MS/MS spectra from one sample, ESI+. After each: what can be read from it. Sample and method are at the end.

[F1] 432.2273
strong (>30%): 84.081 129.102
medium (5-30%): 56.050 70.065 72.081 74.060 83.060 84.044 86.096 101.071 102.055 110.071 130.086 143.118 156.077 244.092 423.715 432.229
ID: Small ions: 156.077 C6H10N3O2+, 143.118 C7H15N2O+, 130.086 C6H12NO2+, 129.102 C6H13N2O+, 110.071 C5H8N3+, 102.055 C4H8NO2+, 101.071 C4H9N2O+, 86.096 C5H12N+, 84.081 C5H10N+, 84.044 C4H6NO+, 83.060 C4H7N2+, 74.060 C3H8NO+, 72.081 C4H10N+, 70.065 C4H8N+, 56.050 C3H6N+. Often a marker: 86.096 (leucine or isoleucine immonium), 84.081 (lysine or pipecolate immonium), 84.044 (glutamate or glutamine fragment); isomers are possible. Ranked ion formulas (unconfirmed): C18H34N5O5S+ 0.21; C26H30N3O3+ 0.08. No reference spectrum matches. Retention 0.9 min.

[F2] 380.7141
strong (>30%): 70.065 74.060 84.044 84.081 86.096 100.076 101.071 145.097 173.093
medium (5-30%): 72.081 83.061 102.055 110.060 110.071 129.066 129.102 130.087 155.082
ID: Small ions: 173.093 C7H13N2O3+, 155.082 C7H11N2O2+, 145.097 C6H13N2O2+, 130.087 C6H12NO2+, 129.102 C6H13N2O+, 129.066 C5H9N2O2+, 110.071 C5H8N3+, 110.060 C6H8NO+, 102.055 C4H8NO2+, 101.071 C4H9N2O+, 100.076 C5H10NO+, 86.096 C5H12N+, 84.081 C5H10N+, 84.044 C4H6NO+, 83.061 C4H7N2+, 74.060 C3H8NO+, 72.081 C4H10N+, 70.065 C4H8N+. Often a marker: 110.071 (histidine immonium), 86.096 (leucine or isoleucine immonium), 84.081 (lysine or pipecolate immonium); isomers are possible. No formula scored well. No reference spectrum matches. Retention 1.6 min.

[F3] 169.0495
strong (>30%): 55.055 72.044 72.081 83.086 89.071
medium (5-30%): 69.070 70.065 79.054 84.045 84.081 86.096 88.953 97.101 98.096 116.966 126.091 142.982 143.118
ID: Small ions: 89.071 C3H9N2O+, 79.054 C6H7+, 55.055 C4H7+. No formula scored well. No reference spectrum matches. Retention 2.0 min.

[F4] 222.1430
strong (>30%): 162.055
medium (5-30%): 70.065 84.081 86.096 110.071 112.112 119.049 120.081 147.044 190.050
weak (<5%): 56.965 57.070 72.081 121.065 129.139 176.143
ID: Small ions: 86.096 C5H12N+, 84.081 C5H10N+. No formula scored well. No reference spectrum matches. Retention 2.6 min.

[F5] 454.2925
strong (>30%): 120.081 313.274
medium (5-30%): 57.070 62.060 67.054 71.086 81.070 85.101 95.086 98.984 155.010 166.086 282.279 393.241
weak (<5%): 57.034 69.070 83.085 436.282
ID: A weak lead: LPE 16:0, C21H44NO7P, [M+H]+. Retention 3.3 min.
Fragment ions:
  57.034 = C3H5O+
  57.070 = C4H9+
  62.060 = C2H8NO+
  67.054 = C5H7+
  69.070 = C5H9+
  71.086 = C5H11+
  81.070 = C6H9+
  83.085 = C6H11+
  85.101 = C6H13+
  95.086 = C7H11+
  98.984 = H4O4P+
  120.081 = C8H10N+
  155.010 = C3H8O5P+
  166.086 = C9H12NO2+
  282.279 = C18H36NO+
  313.274 = C19H37O3+
  393.241 = C19H38O6P+ (C2H7NO lost)
  436.282 = C21H43NO6P+ (H2O lost)

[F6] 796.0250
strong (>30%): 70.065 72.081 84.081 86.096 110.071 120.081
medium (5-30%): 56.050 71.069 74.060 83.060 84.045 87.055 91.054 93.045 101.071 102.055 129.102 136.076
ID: Small ions: 136.076 C8H10NO+, 129.102 C6H13N2O+, 120.081 C8H10N+, 110.071 C5H8N3+, 102.055 C4H8NO2+, 101.071 C4H9N2O+, 93.045 C5H5N2+, 91.054 C7H7+, 87.055 C3H7N2O+, 86.096 C5H12N+, 84.081 C5H10N+, 84.045 C4H6NO+, 83.060 C4H7N2+, 74.060 C3H8NO+, 72.081 C4H10N+, 70.065 C4H8N+, 56.050 C3H6N+. Often a marker: 120.081 (phenylalanine immonium), 110.071 (histidine immonium), 86.096 (leucine or isoleucine immonium); isomers are possible. No formula scored well. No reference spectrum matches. Retention 6.0 min.

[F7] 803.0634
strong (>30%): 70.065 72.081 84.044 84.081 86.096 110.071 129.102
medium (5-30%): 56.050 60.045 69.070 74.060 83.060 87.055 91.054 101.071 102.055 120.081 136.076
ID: Small ions: 136.076 C8H10NO+, 129.102 C6H13N2O+, 120.081 C8H10N+, 110.071 C5H8N3+, 102.055 C4H8NO2+, 101.071 C4H9N2O+, 91.054 C7H7+, 87.055 C3H7N2O+, 86.096 C5H12N+, 84.081 C5H10N+, 84.044 C4H6NO+, 83.060 C4H7N2+, 74.060 C3H8NO+, 72.081 C4H10N+, 70.065 C4H8N+, 69.070 C5H9+, 60.045 C2H6NO+, 56.050 C3H6N+. Often a marker: 136.076 (tyrosine immonium), 120.081 (phenylalanine immonium), 110.071 (histidine immonium); isomers are possible. No formula scored well. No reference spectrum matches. Retention 6.0 min.

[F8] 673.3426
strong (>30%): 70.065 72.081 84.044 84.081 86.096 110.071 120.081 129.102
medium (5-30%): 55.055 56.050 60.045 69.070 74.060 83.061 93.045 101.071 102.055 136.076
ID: Small ions: 136.076 C8H10NO+, 129.102 C6H13N2O+, 120.081 C8H10N+, 110.071 C5H8N3+, 102.055 C4H8NO2+, 101.071 C4H9N2O+, 93.045 C5H5N2+, 86.096 C5H12N+, 84.081 C5H10N+, 84.044 C4H6NO+, 83.061 C4H7N2+, 74.060 C3H8NO+, 72.081 C4H10N+, 70.065 C4H8N+, 69.070 C5H9+, 60.045 C2H6NO+, 56.050 C3H6N+, 55.055 C4H7+. Often a marker: 136.076 (tyrosine immonium), 120.081 (phenylalanine immonium), 110.071 (histidine immonium); isomers are possible. No formula scored well. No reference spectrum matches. Retention 6.1 min.

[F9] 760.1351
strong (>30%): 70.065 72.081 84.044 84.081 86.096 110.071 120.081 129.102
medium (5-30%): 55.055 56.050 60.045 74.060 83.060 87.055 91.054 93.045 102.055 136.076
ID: Small ions: 136.076 C8H10NO+, 129.102 C6H13N2O+, 120.081 C8H10N+, 110.071 C5H8N3+, 102.055 C4H8NO2+, 93.045 C5H5N2+, 91.054 C7H7+, 87.055 C3H7N2O+, 86.096 C5H12N+, 84.081 C5H10N+, 84.044 C4H6NO+, 83.060 C4H7N2+, 74.060 C3H8NO+, 72.081 C4H10N+, 70.065 C4H8N+, 60.045 C2H6NO+, 56.050 C3H6N+, 55.055 C4H7+. Often a marker: 136.076 (tyrosine immonium), 120.081 (phenylalanine immonium), 110.071 (histidine immonium); isomers are possible. No formula scored well. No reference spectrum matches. Retention 6.1 min.

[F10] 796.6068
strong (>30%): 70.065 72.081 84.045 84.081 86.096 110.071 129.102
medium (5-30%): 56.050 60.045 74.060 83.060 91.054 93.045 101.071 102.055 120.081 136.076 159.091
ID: Small ions: 159.091 C10H11N2+, 136.076 C8H10NO+, 129.102 C6H13N2O+, 120.081 C8H10N+, 110.071 C5H8N3+, 102.055 C4H8NO2+, 101.071 C4H9N2O+, 93.045 C5H5N2+, 91.054 C7H7+, 86.096 C5H12N+, 84.081 C5H10N+, 84.045 C4H6NO+, 83.060 C4H7N2+, 74.060 C3H8NO+, 72.081 C4H10N+, 70.065 C4H8N+, 60.045 C2H6NO+, 56.050 C3H6N+. Often a marker: 136.076 (tyrosine immonium), 120.081 (phenylalanine immonium), 110.071 (histidine immonium); isomers are possible. No formula scored well. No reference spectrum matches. Retention 6.2 min.

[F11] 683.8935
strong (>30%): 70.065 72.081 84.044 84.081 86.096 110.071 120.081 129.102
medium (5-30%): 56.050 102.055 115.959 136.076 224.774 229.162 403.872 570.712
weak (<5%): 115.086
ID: Small ions: 136.076 C8H10NO+, 129.102 C6H13N2O+, 120.081 C8H10N+, 110.071 C5H8N3+, 102.055 C4H8NO2+, 86.096 C5H12N+, 84.081 C5H10N+, 84.044 C4H6NO+, 72.081 C4H10N+, 70.065 C4H8N+, 56.050 C3H6N+. Often a marker: 120.081 (phenylalanine immonium), 110.071 (histidine immonium), 86.096 (leucine or isoleucine immonium); isomers are possible. No formula scored well. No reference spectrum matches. Retention 6.3 min.

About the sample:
Organism: Mus musculus
Mass spectrometer: Q Exactive
Study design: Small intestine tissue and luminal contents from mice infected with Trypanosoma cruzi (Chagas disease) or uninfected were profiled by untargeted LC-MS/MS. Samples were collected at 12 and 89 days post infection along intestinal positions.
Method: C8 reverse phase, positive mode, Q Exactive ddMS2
Setting: ileum
Time: 89 days post infection
Material: small intestine tissue
Treatment: Trypanosoma cruzi infection
Distance from anus: 15 cm
Health: Chagas disease
Data set: Mice GIMap Small-Intestine Positive
MassIVE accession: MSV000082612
